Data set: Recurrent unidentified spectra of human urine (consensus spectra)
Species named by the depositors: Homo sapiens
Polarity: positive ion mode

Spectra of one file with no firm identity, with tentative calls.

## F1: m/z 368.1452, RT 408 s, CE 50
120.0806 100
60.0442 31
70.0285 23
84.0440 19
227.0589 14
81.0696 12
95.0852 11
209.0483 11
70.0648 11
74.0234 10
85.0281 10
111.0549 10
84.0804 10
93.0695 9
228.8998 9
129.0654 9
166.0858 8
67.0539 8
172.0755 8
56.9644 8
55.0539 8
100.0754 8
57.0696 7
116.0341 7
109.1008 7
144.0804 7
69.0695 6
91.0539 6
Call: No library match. No formula scored well. Low-mass fragments fit 172.0755 C11H10NO+, 120.0806 C8H10N+, 116.0341 C4H6NO3+, 100.0754 C5H10NO+, 95.0852 C7H11+, 91.0539 C7H7+, 85.0281 C4H5O2+, 81.0696 C6H9+, 74.0234 C2H4NO2+, 70.0648 C4H8N+, 70.0285 C3H4NO+, 69.0695 C5H9+, 67.0539 C5H7+, 60.0442 C2H6NO+, 57.0696 C4H9+, 55.0539 C4H7+. Commonly read as 120.0806 (phenylalanine immonium), though other structures fit.

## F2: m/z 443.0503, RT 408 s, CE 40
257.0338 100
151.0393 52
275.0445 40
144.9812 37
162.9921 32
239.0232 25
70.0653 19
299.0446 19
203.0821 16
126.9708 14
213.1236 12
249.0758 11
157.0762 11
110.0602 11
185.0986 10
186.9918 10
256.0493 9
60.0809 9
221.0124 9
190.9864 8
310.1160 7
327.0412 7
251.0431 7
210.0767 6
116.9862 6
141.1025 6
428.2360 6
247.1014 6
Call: Reads as metal adduct ion. This scan alone may not settle the call.

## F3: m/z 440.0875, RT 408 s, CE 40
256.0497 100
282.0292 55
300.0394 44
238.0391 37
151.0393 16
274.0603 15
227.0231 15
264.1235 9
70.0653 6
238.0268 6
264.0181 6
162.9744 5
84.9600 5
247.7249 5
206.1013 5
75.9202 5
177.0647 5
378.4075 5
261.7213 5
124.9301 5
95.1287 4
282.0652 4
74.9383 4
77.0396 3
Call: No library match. No formula scored well. Low-mass fragments fit 70.0653 C4H8N+.

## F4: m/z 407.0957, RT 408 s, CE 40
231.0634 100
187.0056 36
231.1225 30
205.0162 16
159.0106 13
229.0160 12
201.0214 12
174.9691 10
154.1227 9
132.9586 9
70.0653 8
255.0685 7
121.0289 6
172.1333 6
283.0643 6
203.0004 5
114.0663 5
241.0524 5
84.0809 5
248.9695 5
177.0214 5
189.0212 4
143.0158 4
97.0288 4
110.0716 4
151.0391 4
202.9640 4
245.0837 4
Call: The ion is C17H20NaO10+. This scan alone may not settle the call.

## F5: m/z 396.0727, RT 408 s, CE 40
220.0403 100 C9H11NNaO2S+
196.9895 29
252.0183 28 C7H10NO7S+
220.0969 24 C12H14NO3+
239.0006 19 C10H7O5S+
84.9597 17
234.0077 15 C7H8NO6S+
170.9965 13 C3H7O6S+
85.0283 13 C4H5O2+
120.0808 13 C8H10N+
214.9998 13 C6H8NaO5S+
208.0281 12 C6H10NO5S+
186.9914 12 C3H7O7S+
114.0662 11
189.0070 10 C3H9O7S+
270.0283 9 C7H12NO8S+
158.9965 9 C2H7O6S+
144.9808 9 CH5O6S+
220.1326 9 C13H18NO2+
70.0651 9 C4H8N+
202.0864 9 C12H12NO2+
128.9633 8 C4HO3S+
213.0079 8
98.9756 7 H3O4S+
84.0807 7 C5H10N+
190.0175 7 C6H8NO4S+
174.9687 7
220.1437 7
Call: Tentatively CSc1cc(NC(C)=O)ccc1OC1OC(C(=O)O)C(O)C(O)C1O or a related isomer (C15H19NO8S, [M+Na]+). Another ion of the same compound would help confirm this.

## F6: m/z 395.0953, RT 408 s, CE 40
219.1131 100 C12H15N2O2+
137.0600 41 C8H9O2+
274.0747 38 C11H16NO5S+
122.0274 34 C3H8NO2S+
177.9995 28
230.0851 24 C10H16NO3S+
120.9958 23 C3H5O3S+
109.0652 22 C7H9O+
151.9838 22
234.0082 21
81.0702 21 C6H9+
252.0182 21 C7H10NO7S+
212.0747 18 C10H14NO2S+
127.0759 17 C7H11O2+
258.0801 16 C11H16NO4S+
151.0393 15 C8H7O3+
120.0115 14 C3H6NO2S+
154.0865 13 C8H12NO2+
76.0217 12 C2H6NS+
219.0852 11
84.0809 11 C5H10N+
155.0706 10 C8H11O3+
131.9937 10
256.0646 10 C11H14NO4S+
74.0060 10 C2H4NS+
206.0815 9 C11H12NO3+
208.0281 9 C6H10NO5S+
134.0968 9 C9H12N+
Call: Ion formula probably C14H23N2O7S2+.

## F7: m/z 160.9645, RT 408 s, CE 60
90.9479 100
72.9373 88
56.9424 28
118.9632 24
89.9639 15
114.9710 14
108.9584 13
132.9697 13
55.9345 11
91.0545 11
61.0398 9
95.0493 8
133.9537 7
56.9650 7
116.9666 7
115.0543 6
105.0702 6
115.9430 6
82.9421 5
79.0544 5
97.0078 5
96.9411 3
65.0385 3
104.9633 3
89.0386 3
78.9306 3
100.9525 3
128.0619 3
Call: Reads as inorganic or metal-containing ion.

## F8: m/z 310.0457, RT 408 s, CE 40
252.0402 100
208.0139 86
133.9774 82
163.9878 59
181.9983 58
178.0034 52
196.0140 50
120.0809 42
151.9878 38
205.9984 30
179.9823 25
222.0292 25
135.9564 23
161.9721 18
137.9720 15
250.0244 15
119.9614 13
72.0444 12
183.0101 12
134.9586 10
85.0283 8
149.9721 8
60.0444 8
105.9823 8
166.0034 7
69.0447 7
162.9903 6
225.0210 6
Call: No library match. No formula scored well. Mass differences fit C2H4O2 to 250.0244, C5H8O4 to 178.0034, C6H10O4 to 163.9878. Low-mass fragments fit 120.0809 C8H10N+, 85.0283 C4H5O2+, 72.0444 C3H6NO+, 69.0447 C3H5N2+, 60.0444 C2H6NO+. Commonly read as 120.0809 (phenylalanine immonium), though other structures fit.

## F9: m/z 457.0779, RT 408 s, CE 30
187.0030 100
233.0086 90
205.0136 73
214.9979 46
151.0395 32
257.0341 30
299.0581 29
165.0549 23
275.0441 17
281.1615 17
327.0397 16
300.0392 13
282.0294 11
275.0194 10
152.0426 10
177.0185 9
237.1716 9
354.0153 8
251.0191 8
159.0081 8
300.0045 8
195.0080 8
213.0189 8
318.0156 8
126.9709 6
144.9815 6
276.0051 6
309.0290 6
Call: Reads as metal adduct ion.

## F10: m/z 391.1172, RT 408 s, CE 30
198.0584 100 C9H12NO2S+
156.0480 19 C7H10NOS+
215.0814 11 C12H11N2O2+
215.0554 11 C9H11O6+
215.1177 10 C13H15N2O+
215.0917 9 C10H15O5+
149.0235 7 C8H5O3+
108.0446 6 C6H6NO+
197.0809 3
197.0452 3
85.0285 2
181.0497 2
178.2237 2
141.0183 2
113.0233 2
129.0547 2
131.0340 2
114.0661 2
150.0548 1
84.0808 1
326.9398 1
313.7378 1
303.0370 1
81.0699 1
95.9145 1
213.9329 1
257.2581 1
143.8714 1
Call: Tentatively CSc1cc(NC(C)=O)ccc1OC1OC(C(=O)O)C(O)C(O)C1O or a related isomer (C15H19NO8S, [M+NH4]+). Likely class: Organooxygen compounds.
Chance of each structure for C15H19NO8S [M+NH4]+: CSc1cc(NC(C)=O)ccc1OC1OC(C(=O)O)C(O)C(O)C1O (63%); CSc1cc(OC2OC(C(=O)O)C(O)C(O)C2O)ccc1NC(C)=O (in silico) (4%); something else (33%)

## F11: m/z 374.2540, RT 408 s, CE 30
136.1122 100 C9H14N+
198.1125 89 C10H16NO3+
119.0857 70 C9H11+
91.0544 30 C7H7+
198.0585 22
210.9714 14
198.0853 9
156.0480 9
197.0808 7 C10H13O4+
192.9610 7
180.1019 6 C10H14NO2+
108.0445 4 C6H6NO+
141.0182 3
86.0965 3
199.0866 3
297.9849 3
263.9808 3
328.0479 3
199.1162 2
91.9995 2
209.9759 2
133.0857 2
183.0880 2
209.8300 2
175.1192 2
336.8334 2
309.0977 2
212.7682 2
Call: Ion formula probably C19H36NO6+.

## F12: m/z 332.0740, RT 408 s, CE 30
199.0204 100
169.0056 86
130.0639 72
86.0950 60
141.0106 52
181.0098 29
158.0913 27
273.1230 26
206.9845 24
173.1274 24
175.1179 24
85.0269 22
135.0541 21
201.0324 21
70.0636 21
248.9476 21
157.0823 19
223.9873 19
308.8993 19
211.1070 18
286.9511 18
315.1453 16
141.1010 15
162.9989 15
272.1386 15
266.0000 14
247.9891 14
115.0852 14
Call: The ion is C14H15NNaO7+. This scan alone may not settle the call.

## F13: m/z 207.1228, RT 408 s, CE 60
59.0493 100 C3H7O+
87.0443 53 C4H7O2+
116.9663 30
56.9650 27
91.0544 19 C7H7+
79.0543 15 C6H7+
89.0600 15 C4H9O2+
95.0493 13 C6H7O+
105.0701 11 C8H9+
69.0334 9 C4H5O+
90.9476 7
115.0541 6
57.9348 5
80.0494 5
80.9450 5
134.9589 5
150.0247 5
103.0543 5 C8H7+
75.9453 5
136.0213 4
114.9707 4
97.0076 4
163.0326 4
151.0326 4
93.9559 4
65.0386 4
128.0622 4
178.2268 4
Call: Ion formula probably C9H19O5+.
Chance of each structure for C9H18O5 [M+H]+: COCCOCCOCCOC(C)=O (11%); COCCOCCCOC1OCCO1 (in silico) (3%); something else (86%)

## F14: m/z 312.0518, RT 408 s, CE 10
312.0518 100 C11H15NNaO6S+ precursor
186.0199 8 C5H9NNaO3S+
288.9695 2
306.9802 2
180.0883 1
206.0962 1
Call: Ion formula probably C11H15NNaO6S+.

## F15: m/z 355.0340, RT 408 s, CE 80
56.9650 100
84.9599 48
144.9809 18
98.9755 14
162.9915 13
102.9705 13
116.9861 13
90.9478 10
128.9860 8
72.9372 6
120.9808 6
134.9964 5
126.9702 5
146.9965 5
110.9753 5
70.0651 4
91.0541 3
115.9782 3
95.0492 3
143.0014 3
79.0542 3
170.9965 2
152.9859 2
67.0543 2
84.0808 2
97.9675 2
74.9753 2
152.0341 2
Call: Likely calcium adduct ion: CaC13H15O9+.

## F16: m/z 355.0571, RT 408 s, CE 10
223.0146 100 C7H8N2NaO3S+
355.0568 99 C12H16N2NaO7S+ precursor
224.0185 5
336.9470 2
176.0703 1
Call: Ion C12H16N2NaO7S+, likely [M+Na]+ of C12H16N2O7S; structure open.
Chance of each structure for C12H16N2O7S [M+Na]+: COC(=O)Cc1cn(C2OC(CO)C(O)C2O)c(=S)[nH]c1=O (43%); something else (57%)

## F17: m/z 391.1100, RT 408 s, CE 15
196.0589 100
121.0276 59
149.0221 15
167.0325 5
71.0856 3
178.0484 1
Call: The ion at 196.0589 would be the monomer if this is a proton-bound dimer. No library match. Candidate ion formulas, none certain: C13H19N4O10+ (score 0.26, explains 100%).

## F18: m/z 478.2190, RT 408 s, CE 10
478.2186 100 C23H32N3O8+ precursor
433.1608 10 C21H25N2O8+ (loss of C2H7N)
166.1340 2 C9H16N3+
302.1862 1 C17H24N3O2+
137.0600 1 C8H9O2+
Call: Ion formula probably C23H32N3O8+. This scan alone may not settle the call.

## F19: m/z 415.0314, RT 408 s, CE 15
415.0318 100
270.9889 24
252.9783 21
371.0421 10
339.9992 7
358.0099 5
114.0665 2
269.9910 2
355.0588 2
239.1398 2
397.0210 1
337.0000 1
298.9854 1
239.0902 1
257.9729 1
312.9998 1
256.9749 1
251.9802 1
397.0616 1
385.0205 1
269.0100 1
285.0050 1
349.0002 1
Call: Reads as inorganic or metal-containing ion. This scan alone may not settle the call.
